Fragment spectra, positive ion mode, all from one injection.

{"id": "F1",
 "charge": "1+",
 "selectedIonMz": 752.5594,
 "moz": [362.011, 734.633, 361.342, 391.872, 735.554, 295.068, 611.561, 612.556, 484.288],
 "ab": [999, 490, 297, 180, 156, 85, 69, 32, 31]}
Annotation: Tentative composition C43H79NO7P+. RT = 21.8 min

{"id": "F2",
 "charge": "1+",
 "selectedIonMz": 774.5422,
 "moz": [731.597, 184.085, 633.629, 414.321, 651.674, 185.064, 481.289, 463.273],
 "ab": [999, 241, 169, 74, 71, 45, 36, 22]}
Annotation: Tentative composition C43H78NNaO7P+. A better scan would help confirm this. Some main peaks are unassigned, so the spectrum may be mixed. RT = 21.8 min

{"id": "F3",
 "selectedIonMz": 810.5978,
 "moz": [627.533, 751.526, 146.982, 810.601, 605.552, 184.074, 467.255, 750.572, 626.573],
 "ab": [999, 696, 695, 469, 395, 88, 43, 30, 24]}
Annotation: Tentative composition C44H86NNaO8P+. A better scan would help confirm this. (p = 0.86). RT = 22.1 min.
Peaks: 810.601 = precursor; 751.526 = C41H77NaO8P+ loss of C3H9N; 605.552 = C39H73O4+; 467.255 = C23H41NaO6P+; 146.982 = C2H5NaO4P+

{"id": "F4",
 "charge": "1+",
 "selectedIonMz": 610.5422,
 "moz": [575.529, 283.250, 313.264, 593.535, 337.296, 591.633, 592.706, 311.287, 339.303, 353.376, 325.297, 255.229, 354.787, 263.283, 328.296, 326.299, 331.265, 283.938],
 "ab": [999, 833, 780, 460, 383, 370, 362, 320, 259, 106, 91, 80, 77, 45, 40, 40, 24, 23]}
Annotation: Tentative composition C37H72NO5+. RT = 22.3 min

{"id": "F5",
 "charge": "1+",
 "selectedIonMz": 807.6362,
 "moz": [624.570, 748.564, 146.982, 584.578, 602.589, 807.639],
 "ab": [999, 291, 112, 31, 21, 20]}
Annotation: Tentatively the lipid SM 40:2;O2 (C45H89N2O6P, [M+Na]+). (p = 0.51). RT = 22.3 min.
Peaks: 807.639 = precursor; 748.564 = C42H80NNaO6P+ loss of C3H9N; 146.982 = C2H5NaO4P+

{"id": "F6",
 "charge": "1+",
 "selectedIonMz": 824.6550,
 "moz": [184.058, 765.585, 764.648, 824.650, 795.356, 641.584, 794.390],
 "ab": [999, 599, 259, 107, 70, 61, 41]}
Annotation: Tentative composition C48H91NO7P+. A better scan would help confirm this. RT = 22.4 min

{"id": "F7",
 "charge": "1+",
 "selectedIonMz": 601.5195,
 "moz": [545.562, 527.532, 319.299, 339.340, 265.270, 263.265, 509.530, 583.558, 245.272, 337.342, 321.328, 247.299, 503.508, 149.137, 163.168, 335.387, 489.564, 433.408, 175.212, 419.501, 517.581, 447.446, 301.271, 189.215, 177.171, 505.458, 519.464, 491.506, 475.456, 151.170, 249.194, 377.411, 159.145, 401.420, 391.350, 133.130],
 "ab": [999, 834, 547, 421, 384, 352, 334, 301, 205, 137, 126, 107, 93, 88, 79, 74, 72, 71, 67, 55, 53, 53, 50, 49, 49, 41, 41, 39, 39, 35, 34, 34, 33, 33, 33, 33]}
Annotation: Tentative composition C39H69O4+. Some main peaks are unassigned, so the spectrum may be mixed. RT = 22.5 min

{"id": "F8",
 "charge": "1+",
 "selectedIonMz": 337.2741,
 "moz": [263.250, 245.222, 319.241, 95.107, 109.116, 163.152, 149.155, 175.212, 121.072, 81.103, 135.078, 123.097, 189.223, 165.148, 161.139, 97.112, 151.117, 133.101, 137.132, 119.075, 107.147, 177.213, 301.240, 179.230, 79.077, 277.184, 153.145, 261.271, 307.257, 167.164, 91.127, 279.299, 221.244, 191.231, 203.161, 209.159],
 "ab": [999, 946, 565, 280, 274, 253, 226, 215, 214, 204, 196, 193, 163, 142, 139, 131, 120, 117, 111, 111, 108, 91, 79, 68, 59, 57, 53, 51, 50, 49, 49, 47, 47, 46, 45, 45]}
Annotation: Tentative composition C21H37O3+. Some main peaks are unassigned, so the spectrum may be mixed. RT = 22.5 min

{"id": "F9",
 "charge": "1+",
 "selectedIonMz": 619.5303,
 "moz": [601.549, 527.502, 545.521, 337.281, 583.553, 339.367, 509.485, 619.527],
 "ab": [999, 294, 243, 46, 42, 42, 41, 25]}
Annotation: The ion is C39H71O5+. This ion alone may not settle the call. Some main peaks are unassigned, so the spectrum may be mixed. RT = 22.5 min

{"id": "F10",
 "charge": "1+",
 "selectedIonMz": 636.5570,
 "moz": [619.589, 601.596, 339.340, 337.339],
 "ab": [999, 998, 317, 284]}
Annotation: Reads as inorganic or metal-containing ion. (p = 0.80). RT = 22.6 min

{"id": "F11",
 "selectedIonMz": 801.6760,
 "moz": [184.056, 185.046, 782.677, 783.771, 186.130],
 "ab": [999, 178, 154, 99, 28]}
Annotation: Tentative composition C46H92N2O6P+. What was isolated is the M+2 isotope of that ion. RT = 22.6 min

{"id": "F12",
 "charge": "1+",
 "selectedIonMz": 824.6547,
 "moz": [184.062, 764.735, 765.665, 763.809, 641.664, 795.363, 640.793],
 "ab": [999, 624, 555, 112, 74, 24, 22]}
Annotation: Tentative composition C48H91NO7P+. A better scan would help confirm this. RT = 22.6 min

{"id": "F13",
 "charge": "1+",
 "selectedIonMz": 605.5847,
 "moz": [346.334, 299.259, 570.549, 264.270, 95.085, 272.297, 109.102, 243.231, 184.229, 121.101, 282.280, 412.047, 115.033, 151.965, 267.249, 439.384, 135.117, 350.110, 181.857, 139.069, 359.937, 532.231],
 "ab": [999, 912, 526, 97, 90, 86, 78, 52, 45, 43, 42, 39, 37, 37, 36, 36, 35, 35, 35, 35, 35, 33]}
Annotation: Mass differences fit H2O + NH3 to 570.549. By mass alone: 109.102 C8H13+, 95.085 C7H11+. No confident formula. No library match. RT = 22.7 min

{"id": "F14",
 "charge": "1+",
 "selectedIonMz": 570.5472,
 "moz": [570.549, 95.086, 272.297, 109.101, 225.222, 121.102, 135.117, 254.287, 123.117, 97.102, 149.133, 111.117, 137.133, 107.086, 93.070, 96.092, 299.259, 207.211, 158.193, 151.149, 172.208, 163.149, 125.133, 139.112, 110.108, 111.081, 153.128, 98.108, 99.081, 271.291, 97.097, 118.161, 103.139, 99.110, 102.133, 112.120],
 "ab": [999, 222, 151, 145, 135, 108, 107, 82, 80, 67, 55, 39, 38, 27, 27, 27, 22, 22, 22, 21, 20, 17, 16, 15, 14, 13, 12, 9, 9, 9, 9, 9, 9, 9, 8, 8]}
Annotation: Tentative composition C35H72NO4+. A better scan would help confirm this. (p = 0.78). RT = 22.7 min.
Peaks: 570.549 = precursor; 299.259 = C18H35O3+; 225.222 = C15H29O+; 207.211 = C15H27+; 163.149 = C12H19+; 153.128 = C10H17O+; 151.149 = C11H19+; 149.133 = C11H17+; 139.112 = C9H15O+; 137.133 = C10H17+; 135.117 = C10H15+; 125.133 = C9H17+; 123.117 = C9H15+; 121.102 = C9H13+; 111.117 = C8H15+; 111.081 = C7H11O+; 109.101 = C8H13+; 107.086 = C8H11+; 99.081 = C6H11O+; 97.102 = C7H13+; 95.086 = C7H11+; 93.070 = C7H9+

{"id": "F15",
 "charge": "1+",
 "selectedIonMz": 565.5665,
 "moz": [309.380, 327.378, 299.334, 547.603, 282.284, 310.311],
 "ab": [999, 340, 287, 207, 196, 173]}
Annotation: The ion is C36H73N2O2+. A better scan would help confirm this. Some main peaks are unassigned, so the spectrum may be mixed. RT = 22.8 min

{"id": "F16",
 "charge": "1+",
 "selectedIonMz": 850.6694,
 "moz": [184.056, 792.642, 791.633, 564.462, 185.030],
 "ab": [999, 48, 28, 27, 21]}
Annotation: Tentative composition C50H93NO7P+. A better scan would help confirm this. Some main peaks are unassigned, so the spectrum may be mixed. RT = 22.8 min

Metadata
Acquired on: LTQ Velos ETD
Run type: pooled QC
Method: LC-MS/MS lipidomics positive mode
Project: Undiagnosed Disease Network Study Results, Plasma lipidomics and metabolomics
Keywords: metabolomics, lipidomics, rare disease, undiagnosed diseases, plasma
